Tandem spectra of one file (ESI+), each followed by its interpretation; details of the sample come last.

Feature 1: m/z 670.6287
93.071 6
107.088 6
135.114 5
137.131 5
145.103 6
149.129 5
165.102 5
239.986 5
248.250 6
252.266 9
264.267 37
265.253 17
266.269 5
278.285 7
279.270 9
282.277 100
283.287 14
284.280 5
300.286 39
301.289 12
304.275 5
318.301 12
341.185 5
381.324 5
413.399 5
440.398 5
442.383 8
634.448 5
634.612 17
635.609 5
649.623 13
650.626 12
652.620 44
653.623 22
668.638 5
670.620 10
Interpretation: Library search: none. Formula: undetermined. Losses from the precursor: H2O to 652.620, HF to 650.626. Fragments with one fitting formula: 93.071 C7H9+. Observed at 583 s.

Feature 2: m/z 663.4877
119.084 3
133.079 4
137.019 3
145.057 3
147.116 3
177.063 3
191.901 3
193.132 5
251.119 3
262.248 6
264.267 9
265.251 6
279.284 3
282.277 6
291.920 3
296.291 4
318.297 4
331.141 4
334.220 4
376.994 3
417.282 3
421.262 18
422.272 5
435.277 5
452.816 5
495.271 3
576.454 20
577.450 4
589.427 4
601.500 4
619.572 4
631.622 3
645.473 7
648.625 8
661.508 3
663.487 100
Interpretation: Ion formula C36H68N2NaO7+; adduct and structure open. This scan alone may not settle the call. Observed at 587 s.

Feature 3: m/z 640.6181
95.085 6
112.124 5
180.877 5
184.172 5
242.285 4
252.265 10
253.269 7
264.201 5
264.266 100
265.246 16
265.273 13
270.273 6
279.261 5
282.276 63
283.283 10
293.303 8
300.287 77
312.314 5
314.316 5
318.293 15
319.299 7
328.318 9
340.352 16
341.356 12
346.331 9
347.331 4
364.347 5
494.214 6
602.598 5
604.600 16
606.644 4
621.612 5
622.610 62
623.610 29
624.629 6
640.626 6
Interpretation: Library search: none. Formula: undetermined. Losses from the precursor: H2O to 622.610, 2 H2O to 604.600. Fragments with one fitting formula: 95.085 C7H11+. Observed at 583 s.

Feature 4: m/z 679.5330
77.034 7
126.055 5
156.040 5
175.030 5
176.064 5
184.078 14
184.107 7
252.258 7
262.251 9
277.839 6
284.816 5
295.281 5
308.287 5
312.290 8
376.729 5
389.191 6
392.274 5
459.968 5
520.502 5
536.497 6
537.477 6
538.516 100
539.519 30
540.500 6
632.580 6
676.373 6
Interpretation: Ion formula probably C36H76N2O7P+. This scan alone may not settle the call. Estimated probability 0.83. Observed at 555 s.
Peak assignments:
126.055 = C6H8NO2+
262.251 = C18H32N+
312.290 = C19H38NO2+
538.516 = C34H68NO3+ (C2H8NO4P lost)
540.500 = C33H66NO4+ (C3H10NO3P lost)

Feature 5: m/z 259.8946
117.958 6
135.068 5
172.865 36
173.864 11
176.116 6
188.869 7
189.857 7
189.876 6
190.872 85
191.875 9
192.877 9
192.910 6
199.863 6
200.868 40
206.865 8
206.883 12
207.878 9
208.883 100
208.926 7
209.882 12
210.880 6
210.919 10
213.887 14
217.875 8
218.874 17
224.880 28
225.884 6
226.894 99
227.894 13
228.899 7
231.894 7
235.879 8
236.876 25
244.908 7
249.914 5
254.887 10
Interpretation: Likely inorganic or metal-containing ion. Estimated probability 0.80. Observed at 733 s.

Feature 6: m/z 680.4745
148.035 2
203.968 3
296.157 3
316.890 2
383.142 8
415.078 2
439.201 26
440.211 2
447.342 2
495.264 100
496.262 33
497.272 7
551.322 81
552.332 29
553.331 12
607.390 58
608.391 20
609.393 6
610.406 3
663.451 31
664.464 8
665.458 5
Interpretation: Ion formula probably C42H67NO4P+. Estimated probability 0.63. Observed at 644 s.
Peak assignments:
383.142 = C22H24O4P+
439.201 = C26H32O4P+
495.264 = C30H40O4P+ (C12H27N lost)
496.262 = C29H39NO4P+ (C13H28 lost)
552.332 = C34H49O4P+•
553.331 = C33H48NO4P+•
607.390 = C38H56O4P+ (C4H11N lost)
663.451 = C42H64O4P+ (NH3 lost)

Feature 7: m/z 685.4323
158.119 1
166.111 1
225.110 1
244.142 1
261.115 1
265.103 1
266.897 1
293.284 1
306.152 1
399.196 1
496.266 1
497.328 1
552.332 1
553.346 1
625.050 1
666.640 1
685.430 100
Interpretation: Ion formula probably C42H63NaO4P+. This scan alone may not settle the call. Observed at 644 s.

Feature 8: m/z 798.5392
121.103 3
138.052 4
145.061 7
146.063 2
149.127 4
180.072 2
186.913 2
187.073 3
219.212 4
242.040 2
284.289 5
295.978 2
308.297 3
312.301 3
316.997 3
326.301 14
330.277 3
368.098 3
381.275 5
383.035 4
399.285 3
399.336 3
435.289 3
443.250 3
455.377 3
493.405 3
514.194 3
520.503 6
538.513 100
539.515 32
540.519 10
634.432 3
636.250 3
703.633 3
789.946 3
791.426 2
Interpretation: Ion formula probably C40H80NO12S+. Class: Sphingolipids. Estimated probability 0.76. Observed at 549 s.

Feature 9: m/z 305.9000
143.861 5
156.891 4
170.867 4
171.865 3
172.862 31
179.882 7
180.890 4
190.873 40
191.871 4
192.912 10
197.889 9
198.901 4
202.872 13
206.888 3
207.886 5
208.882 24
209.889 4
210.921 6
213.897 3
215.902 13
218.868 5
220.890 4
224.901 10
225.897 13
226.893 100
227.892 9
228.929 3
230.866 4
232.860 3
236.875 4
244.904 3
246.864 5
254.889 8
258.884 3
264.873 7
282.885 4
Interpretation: Likely inorganic or metal-containing ion. Estimated probability 0.80. Observed at 738 s.

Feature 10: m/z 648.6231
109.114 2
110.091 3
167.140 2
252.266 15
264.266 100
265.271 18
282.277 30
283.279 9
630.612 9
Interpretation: Ion formula probably C42H82NO3+. This scan alone may not settle the call. Much of the strong signal is not assigned to this ion. Observed at 631 s.

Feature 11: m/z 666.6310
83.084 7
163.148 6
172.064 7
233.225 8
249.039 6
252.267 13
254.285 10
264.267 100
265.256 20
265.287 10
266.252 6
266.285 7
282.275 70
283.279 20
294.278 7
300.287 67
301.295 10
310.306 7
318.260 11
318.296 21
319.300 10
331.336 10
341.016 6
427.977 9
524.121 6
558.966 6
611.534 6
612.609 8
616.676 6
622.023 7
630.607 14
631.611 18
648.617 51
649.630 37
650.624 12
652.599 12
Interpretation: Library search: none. Formula: undetermined. Losses from the precursor: H2O to 648.617, 2 H2O to 630.607. Fragments with one fitting formula: 83.084 C6H11+. Observed at 571 s.

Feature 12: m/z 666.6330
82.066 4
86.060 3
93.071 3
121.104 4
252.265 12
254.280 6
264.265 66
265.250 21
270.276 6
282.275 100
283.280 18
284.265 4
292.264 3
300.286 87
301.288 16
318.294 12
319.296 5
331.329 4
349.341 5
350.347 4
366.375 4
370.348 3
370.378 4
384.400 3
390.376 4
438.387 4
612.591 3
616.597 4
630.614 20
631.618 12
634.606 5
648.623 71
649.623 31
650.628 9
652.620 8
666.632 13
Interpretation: Ion formula probably C42H84NO4+. This scan alone may not settle the call. Much of the strong signal is not assigned to this ion. Observed at 576 s.

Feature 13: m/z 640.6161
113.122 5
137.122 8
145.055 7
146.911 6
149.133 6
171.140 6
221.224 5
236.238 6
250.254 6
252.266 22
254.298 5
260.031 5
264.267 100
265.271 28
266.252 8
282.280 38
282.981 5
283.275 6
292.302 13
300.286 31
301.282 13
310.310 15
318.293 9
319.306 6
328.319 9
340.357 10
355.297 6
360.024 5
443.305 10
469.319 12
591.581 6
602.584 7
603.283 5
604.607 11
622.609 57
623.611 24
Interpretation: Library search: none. Candidate ion formulas, none certain: C40H83NO2P+ (score 0.09, explains 53%). Losses from the precursor: H2O to 622.609. Fragments with one fitting formula: 149.133 C11H17+. Observed at 577 s.

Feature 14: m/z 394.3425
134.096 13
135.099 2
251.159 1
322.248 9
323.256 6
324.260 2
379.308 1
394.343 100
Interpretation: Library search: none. Candidate ion formulas, none certain: C23H44N3O2+ (score 0.27, explains 67%). Observed at 580 s.

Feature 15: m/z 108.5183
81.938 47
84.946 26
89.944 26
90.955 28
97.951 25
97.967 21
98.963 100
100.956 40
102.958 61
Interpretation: Likely inorganic or metal-containing ion. Estimated probability 0.80. Observed at 730 s.

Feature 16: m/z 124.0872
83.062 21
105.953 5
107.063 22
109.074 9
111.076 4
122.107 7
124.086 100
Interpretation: Ion formula C6H10N3+; adduct and structure open. This scan alone may not settle the call. Observed at 726 s.

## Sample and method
Source: Mus musculus
MS platform: impact
Run details: extract: methanol-water (1:1); material: caecum tissue; health: healthy; method: C18 RP-UHPLC, Bruker Maxis Impact, positive ESI
Data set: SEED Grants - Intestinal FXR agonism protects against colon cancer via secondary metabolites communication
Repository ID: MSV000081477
